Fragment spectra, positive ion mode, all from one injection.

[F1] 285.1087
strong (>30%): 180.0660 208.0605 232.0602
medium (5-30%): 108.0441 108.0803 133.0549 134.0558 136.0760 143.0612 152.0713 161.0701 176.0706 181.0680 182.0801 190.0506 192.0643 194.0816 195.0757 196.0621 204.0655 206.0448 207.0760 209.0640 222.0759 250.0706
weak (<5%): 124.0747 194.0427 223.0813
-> Neutral losses: H2O + NH3 to 250.0706. Fragments with one fitting formula: 152.0713 C8H10NO2+, 108.0803 C7H10N+. Formula candidates: C12H17N2O6+ (92% of fragment height). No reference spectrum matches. Retention time: 156 s.

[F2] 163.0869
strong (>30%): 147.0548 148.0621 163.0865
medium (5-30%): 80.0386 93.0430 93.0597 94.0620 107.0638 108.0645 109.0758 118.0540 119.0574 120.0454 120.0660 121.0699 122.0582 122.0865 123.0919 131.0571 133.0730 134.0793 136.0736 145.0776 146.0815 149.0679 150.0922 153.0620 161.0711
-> Likely formula C9H10N2O ([M+H]+, ion C9H11N2O+). Confidence 0.88. Retention time: 133 s.
Assigned peaks: 163.0865 = precursor; 148.0621 = C8H8N2O+•; 147.0548 = C8H7N2O+ (loss of CH4); 120.0454 = C7H6NO+ (loss of C2H5N); 109.0758 = C6H9N2+ (loss of C3H2O)

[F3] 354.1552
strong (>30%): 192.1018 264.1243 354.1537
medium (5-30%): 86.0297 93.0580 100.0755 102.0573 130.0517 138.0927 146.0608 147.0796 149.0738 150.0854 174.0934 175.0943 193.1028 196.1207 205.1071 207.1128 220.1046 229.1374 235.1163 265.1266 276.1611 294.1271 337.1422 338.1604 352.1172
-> Composition C17H24NO7+; not identified further. A better scan would help confirm this. Confidence 0.95. Retention time: 140 s.
Assigned peaks: 354.1537 = precursor; 276.1611 = C16H22NO3+ (loss of CH2O4); 264.1243 = C14H18NO4+ (loss of C3H6O3); 235.1163 = C10H19O6+; 205.1071 = C9H17O5+; 192.1018 = C11H14NO2+; 147.0796 = C10H11O+; 146.0608 = C9H8NO+; 100.0755 = C5H10NO+

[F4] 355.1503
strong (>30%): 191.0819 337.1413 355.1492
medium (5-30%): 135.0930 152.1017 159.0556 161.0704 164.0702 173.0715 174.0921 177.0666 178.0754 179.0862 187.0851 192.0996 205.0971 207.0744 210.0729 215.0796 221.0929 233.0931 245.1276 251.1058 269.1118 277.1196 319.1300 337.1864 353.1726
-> Neutral losses: H2O to 337.1413, 2 H2O to 319.1300. Formula candidates: C16H23N2O7+ (81% of fragment height). Top candidate: [M+H]+ of C16H22N2O7. If C16H23N2O7+: fragments: 337.1413 C16H21N2O6+, 319.1300 C16H19N2O5+, 277.1196 C14H17N2O4+, 269.1118 C12H17N2O5+, 245.1276 C14H17N2O2+, 233.0931 C12H13N2O3+, 221.0929 C11H13N2O3+, 205.0971 C11H13N2O2+, 191.0819 C10H11N2O2+, 187.0851 C11H11N2O+, 179.0862 C14H11+, 177.0666 C9H9N2O2+, 174.0921 C11H12NO+, 173.0715 C10H9N2O+, 164.0702 C9H10NO2+, 161.0704 C9H9N2O+, 159.0556 C9H7N2O+. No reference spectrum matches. Retention time: 121 s.

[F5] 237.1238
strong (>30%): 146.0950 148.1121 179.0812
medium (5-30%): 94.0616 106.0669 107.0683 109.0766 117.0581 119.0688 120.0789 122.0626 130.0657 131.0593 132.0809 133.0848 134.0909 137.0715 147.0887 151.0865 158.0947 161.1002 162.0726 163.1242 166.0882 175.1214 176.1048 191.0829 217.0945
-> Best ion formula, uncertain: C12H17N2O3+. Confidence 0.63. Retention time: 136 s.
Assigned peaks: 179.0812 = C9H11N2O2+ (loss of C3H6O); 151.0865 = C8H11N2O+ (loss of C4H6O2); 148.1121 = C10H14N+ (loss of C2H3NO3); 137.0715 = C7H9N2O+; 132.0809 = C9H10N+; 131.0593 = C8H7N2+; 130.0657 = C9H8N+; 117.0581 = C8H7N+•; 109.0766 = C6H9N2+

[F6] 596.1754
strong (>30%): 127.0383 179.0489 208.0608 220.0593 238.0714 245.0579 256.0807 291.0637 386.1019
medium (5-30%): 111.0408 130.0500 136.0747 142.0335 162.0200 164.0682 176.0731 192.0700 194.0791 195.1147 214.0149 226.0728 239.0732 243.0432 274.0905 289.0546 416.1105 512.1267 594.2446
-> Neutral losses: C6H12O6 to 416.1105. Fragments with one fitting formula: 130.0500 C5H8NO3+. No formula scored well. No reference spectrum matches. Retention time: 118 s.

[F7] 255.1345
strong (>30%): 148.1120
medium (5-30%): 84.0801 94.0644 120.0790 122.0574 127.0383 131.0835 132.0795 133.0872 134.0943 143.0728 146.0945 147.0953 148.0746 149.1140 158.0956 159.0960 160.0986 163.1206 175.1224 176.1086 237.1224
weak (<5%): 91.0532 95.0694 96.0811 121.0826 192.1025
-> Likely formula C12H18N2O4 ([M+H]+, ion C12H19N2O4+). Confidence 0.88. Retention time: 136 s.
Assigned peaks: 237.1224 = C12H17N2O3+ (loss of H2O); 175.1224 = C11H15N2+ (loss of CH4O4); 158.0956 = C11H12N+ (loss of CH7NO4); 148.1120 = C10H14N+; 148.0746 = C9H10NO+; 132.0795 = C9H10N+; 127.0383 = C6H7O3+; 96.0811 = C6H10N+; 94.0644 = C6H8N+; 91.0532 = C7H7+; 84.0801 = C5H10N+
Chance of each structure for C12H18N2O4 [M+H]+: 0.30 pyrraline, NC(CCCCn1c(C=O)ccc1CO)C(=O)O; 0.70 other

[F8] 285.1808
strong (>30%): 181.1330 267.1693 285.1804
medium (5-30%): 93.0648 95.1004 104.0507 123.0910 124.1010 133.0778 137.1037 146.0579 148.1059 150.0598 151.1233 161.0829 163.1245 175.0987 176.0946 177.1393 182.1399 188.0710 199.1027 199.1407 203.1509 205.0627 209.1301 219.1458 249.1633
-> Neutral losses: H2O to 267.1693. Formula candidates: C14H25N2O4+ (54% of fragment height). Top candidate: [M+H]+ of C14H24N2O4. If C14H25N2O4+: fragment formulas: 267.1693 C14H23N2O3+, 181.1330 C10H17N2O+, 177.1393 C11H17N2+, 151.1233 C9H15N2+, 123.0910 C7H11N2+, 93.0648 C2H9N2O2+. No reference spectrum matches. Retention time: 139 s.

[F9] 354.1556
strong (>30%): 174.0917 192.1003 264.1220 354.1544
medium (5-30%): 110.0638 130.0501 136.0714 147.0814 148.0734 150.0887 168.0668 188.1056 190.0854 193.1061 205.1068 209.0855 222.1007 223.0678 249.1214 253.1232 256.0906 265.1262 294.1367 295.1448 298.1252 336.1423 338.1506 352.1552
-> Composition C17H24NO7+; not identified further. A better scan would help confirm this. Confidence 0.90. Retention time: 138 s.
Assigned peaks: 354.1544 = precursor; 336.1423 = C17H22NO6+ (loss of H2O); 264.1220 = C14H18NO4+ (loss of C3H6O3); 205.1068 = C9H17O5+; 190.0854 = C11H12NO2+; 188.1056 = C12H14NO+; 174.0917 = C11H12NO+; 147.0814 = C10H11O+; 130.0501 = C5H8NO3+

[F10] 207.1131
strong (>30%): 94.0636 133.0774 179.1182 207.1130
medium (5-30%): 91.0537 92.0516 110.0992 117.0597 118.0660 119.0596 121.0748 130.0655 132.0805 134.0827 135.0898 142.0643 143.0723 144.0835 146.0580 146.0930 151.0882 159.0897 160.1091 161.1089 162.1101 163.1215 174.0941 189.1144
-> Likely formula C11H14N2O2 ([M+H]+, ion C11H15N2O2+). Retention time: 146 s.

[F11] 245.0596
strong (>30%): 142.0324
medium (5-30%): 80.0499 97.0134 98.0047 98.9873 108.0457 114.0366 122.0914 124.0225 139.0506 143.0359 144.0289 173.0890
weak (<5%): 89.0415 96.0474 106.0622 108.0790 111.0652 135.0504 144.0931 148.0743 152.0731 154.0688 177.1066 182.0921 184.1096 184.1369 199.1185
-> Likely formula C9H12N2O4S ([M+H]+, ion C9H13N2O4S+). Confidence 0.79. Retention time: 155 s.
Assigned peaks: 154.0688 = C8H12NS+ (loss of CHNO4); 144.0289 = C5H6NO4+; 142.0324 = C6H8NOS+; 139.0506 = C6H7N2O2+; 124.0225 = C6H6NS+; 114.0366 = C5H8NS+; 98.0047 = C4H4NS+; 80.0499 = C5H6N+

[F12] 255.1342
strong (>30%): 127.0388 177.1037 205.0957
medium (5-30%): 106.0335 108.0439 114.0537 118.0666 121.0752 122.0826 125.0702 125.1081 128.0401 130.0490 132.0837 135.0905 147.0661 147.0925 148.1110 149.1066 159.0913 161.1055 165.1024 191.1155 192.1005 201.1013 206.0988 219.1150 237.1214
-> Likely formula C12H18N2O4 ([M+H]+, ion C12H19N2O4+). Confidence 0.78. Retention time: 130 s.
Assigned peaks: 237.1214 = C12H17N2O3+ (loss of H2O); 205.0957 = C11H13N2O2+ (loss of CH6O2); 201.1013 = C12H13N2O+ (loss of 3 H2O); 192.1005 = C11H14NO2+ (loss of CH5NO2); 165.1024 = C9H13N2O+ (loss of C3H6O3); 159.0913 = C10H11N2+ (loss of C2H8O4); 149.1066 = C9H13N2+; 148.1110 = C10H14N+; 147.0925 = C9H11N2+; 147.0661 = C6H11O4+; 135.0905 = C8H11N2+; 130.0490 = C5H8NO3+; 127.0388 = C6H7O3+; 125.1081 = C7H13N2+; 125.0702 = C6H9N2O+; 122.0826 = C7H10N2+•; 121.0752 = C7H9N2+; 114.0537 = C5H8NO2+; 108.0439 = C6H6NO+

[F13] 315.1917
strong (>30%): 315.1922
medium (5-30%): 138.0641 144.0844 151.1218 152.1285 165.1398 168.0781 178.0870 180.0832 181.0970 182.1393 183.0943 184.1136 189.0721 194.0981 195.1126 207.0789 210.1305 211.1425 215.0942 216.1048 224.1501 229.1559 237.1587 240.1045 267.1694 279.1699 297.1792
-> Best ion formula, uncertain: C15H27N2O5+. A better scan would help confirm this. Retention time: 149 s.

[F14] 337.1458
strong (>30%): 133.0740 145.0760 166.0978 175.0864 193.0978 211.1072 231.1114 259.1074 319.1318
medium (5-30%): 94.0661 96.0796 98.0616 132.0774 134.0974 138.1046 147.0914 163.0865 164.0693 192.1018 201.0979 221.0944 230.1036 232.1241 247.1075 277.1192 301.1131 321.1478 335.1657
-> Fragments with one fitting formula: 147.0914 C9H11N2+, 134.0974 C9H12N+, 94.0661 C6H8N+. No formula scored well. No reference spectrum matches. Retention time: 121 s.

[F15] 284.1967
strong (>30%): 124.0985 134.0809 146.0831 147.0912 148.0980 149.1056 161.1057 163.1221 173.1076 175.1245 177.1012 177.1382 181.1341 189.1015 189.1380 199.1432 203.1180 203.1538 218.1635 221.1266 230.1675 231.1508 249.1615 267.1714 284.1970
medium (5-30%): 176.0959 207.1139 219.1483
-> Likely formula C14H25N3O3 ([M+H]+, ion C14H26N3O3+). Likely class: Diazines. Confidence 0.81. Retention time: 148 s.
Assigned peaks: 284.1970 = precursor; 267.1714 = C14H23N2O3+ (loss of NH3); 231.1508 = C14H19N2O+ (loss of 2 H2O + NH3); 221.1266 = C12H17N2O2+ (loss of C2H9NO); 219.1483 = C13H19N2O+ (loss of CH7NO2); 218.1635 = C13H20N3+ (loss of CH6O3); 207.1139 = C11H15N2O2+ (loss of C3H11NO); 203.1538 = C13H19N2+ (loss of CH7NO3); 203.1180 = C12H15N2O+ (loss of C2H11NO2); 199.1432 = C10H19N2O2+ (loss of C4H7NO); 189.1380 = C12H17N2+ (loss of C2H9NO3); 189.1015 = C11H13N2O+ (loss of C3H13NO2); 181.1341 = C10H17N2O+; 177.1382 = C11H17N2+; 173.1076 = C11H13N2+; 163.1221 = C10H15N2+; 147.0912 = C9H11N2+; 146.0831 = C9H10N2+•; 134.0809 = C5H12NO3+

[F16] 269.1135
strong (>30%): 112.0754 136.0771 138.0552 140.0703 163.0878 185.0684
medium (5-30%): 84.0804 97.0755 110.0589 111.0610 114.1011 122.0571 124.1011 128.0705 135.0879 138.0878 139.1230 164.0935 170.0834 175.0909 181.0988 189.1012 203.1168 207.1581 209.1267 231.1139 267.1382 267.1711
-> Best ion formula, uncertain: C12H17N2O5+. A better scan would help confirm this. Confidence 0.80. Retention time: 148 s.
Assigned peaks: 189.1012 = C11H13N2O+ (loss of CH4O4); 185.0684 = C8H11NO4+•; 170.0834 = C11H10N2+•; 140.0703 = C7H10NO2+; 139.1230 = C8H15N2+; 138.0552 = C7H8NO2+; 128.0705 = C6H10NO2+; 112.0754 = C6H10NO+; 110.0589 = C6H8NO+; 97.0755 = C5H9N2+; 84.0804 = C5H10N+

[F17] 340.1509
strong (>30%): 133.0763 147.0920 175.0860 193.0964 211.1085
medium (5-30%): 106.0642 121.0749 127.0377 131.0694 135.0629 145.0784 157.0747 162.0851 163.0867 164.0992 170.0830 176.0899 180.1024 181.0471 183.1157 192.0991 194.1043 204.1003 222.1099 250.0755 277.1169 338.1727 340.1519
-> Best ion formula, uncertain: C15H22N3O6+. A better scan would help confirm this. Confidence 0.67. Retention time: 123 s.
Assigned peaks: 340.1519 = precursor; 277.1169 = C14H17N2O4+ (loss of CH5NO2); 211.1085 = C10H15N2O3+; 204.1003 = C12H14NO2+; 194.1043 = C10H14N2O2+•; 193.0964 = C10H13N2O2+; 183.1157 = C14H15+; 180.1024 = C10H14NO2+; 175.0860 = C10H11N2O+; 163.0867 = C9H11N2O+; 157.0747 = C10H9N2+; 147.0920 = C9H11N2+; 133.0763 = C8H9N2+; 131.0694 = C6H11O3+; 121.0749 = C7H9N2+; 106.0642 = C7H8N+

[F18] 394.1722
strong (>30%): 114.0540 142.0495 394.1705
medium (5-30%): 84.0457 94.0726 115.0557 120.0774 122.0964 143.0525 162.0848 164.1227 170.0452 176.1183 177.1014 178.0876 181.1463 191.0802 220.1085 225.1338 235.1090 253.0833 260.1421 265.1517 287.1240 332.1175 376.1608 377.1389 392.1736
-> Best ion formula, uncertain: C17H24N5O6+. Confidence 0.66. Retention time: 146 s.
Assigned peaks: 394.1705 = precursor; 376.1608 = C17H22N5O5+ (loss of H2O); 287.1240 = C12H19N2O6+; 253.0833 = C11H13N2O5+; 235.1090 = C12H15N2O3+; 220.1085 = C11H14N3O2+; 177.1014 = C10H13N2O+; 176.1183 = C10H14N3+; 142.0495 = C6H8NO3+; 122.0964 = C8H12N+; 120.0774 = C3H10N3O2+; 114.0540 = C5H8NO2+

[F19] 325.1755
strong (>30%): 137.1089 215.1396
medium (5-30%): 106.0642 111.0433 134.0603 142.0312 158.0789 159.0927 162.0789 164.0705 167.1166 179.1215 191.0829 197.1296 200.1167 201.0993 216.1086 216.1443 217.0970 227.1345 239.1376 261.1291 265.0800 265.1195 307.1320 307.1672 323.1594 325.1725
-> Best ion formula, uncertain: C16H25N2O5+. This spectrum alone may not be enough to confirm it. Confidence 0.68. Retention time: 153 s.
Assigned peaks: 325.1725 = precursor; 307.1672 = C16H23N2O4+ (loss of H2O); 265.1195 = C13H17N2O4+ (loss of C3H8O); 239.1376 = C12H19N2O3+ (loss of C4H6O2); 215.1396 = C10H19N2O3+; 197.1296 = C10H17N2O2+; 167.1166 = C9H15N2O+; 164.0705 = C9H10NO2+; 162.0789 = C9H10N2O+•; 159.0927 = C10H11N2+; 134.0603 = C8H8NO+; 111.0433 = C6H7O2+; 106.0642 = C7H8N+

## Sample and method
Sample origin: Solanum tuberosum
Mass spectrometer: maXis Impact
Study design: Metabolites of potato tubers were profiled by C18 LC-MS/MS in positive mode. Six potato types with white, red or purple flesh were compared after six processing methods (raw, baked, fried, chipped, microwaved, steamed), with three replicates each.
Run details: flesh color: Red; strain: All Red; material: potato tuber; treatment: Chips; method: C18 reversed-phase, positive polarity, maXis Impact
Study: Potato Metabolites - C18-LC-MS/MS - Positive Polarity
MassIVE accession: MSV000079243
